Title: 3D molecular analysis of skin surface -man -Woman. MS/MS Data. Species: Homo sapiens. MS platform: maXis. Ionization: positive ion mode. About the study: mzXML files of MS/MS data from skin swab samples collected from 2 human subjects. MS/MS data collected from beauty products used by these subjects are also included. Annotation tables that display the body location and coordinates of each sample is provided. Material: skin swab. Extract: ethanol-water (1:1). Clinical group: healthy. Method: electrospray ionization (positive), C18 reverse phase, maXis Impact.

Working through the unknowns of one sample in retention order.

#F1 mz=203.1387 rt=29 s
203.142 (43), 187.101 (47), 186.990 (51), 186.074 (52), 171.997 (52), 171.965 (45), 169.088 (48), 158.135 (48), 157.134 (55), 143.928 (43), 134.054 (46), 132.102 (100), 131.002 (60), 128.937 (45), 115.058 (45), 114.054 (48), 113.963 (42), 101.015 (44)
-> Ion formula probably C9H19N2O3+. Much of the strong signal is not assigned to this ion.

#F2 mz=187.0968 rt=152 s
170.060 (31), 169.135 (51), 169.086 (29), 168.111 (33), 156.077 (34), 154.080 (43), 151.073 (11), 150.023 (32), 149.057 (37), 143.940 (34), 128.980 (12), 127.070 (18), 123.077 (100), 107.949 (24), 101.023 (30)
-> Ion formula probably C9H15O4+. Another ion of the same compound would help confirm this. Much of the strong signal is not assigned to this ion.

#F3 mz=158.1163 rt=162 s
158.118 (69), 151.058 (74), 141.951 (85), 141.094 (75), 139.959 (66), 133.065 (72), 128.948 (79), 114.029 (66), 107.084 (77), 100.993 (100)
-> Ion formula probably C8H16NO2+. Possibly formed in the source. Much of the strong signal is not assigned to this ion.

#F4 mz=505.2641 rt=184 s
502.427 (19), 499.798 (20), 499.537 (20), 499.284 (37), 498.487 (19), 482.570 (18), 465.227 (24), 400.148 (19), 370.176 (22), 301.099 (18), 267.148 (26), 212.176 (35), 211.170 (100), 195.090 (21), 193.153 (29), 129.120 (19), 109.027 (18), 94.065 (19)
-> Ion formula probably C24H41O11+. Much of the strong signal is not assigned to this ion.

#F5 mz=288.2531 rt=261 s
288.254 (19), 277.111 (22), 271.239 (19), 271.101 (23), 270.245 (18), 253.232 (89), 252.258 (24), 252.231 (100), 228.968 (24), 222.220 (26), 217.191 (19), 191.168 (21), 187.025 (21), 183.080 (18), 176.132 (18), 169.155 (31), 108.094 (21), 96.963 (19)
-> Ion formula probably C16H34NO3+. Much of the strong signal is not assigned to this ion.

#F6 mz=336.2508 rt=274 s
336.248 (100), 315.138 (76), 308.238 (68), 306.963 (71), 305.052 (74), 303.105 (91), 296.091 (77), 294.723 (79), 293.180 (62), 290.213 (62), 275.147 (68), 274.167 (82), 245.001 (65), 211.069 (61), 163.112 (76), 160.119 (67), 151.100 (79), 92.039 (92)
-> Ion formula probably C18H35NNaO3+. Another ion of the same compound would help confirm this. Much of the strong signal is not assigned to this ion.

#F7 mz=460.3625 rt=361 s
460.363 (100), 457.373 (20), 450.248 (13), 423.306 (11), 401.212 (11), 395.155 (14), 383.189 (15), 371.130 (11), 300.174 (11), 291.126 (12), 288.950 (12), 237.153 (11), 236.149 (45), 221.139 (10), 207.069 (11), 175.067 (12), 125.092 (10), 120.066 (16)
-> Ion formula probably C25H50NO6+.

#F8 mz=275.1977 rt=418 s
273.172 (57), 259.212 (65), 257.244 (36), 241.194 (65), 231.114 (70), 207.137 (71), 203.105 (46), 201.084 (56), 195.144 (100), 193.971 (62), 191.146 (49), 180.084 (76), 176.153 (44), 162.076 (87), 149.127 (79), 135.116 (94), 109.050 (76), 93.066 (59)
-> Ion formula probably C16H28NaO2+. Another ion of the same compound would help confirm this. Much of the strong signal is not assigned to this ion.
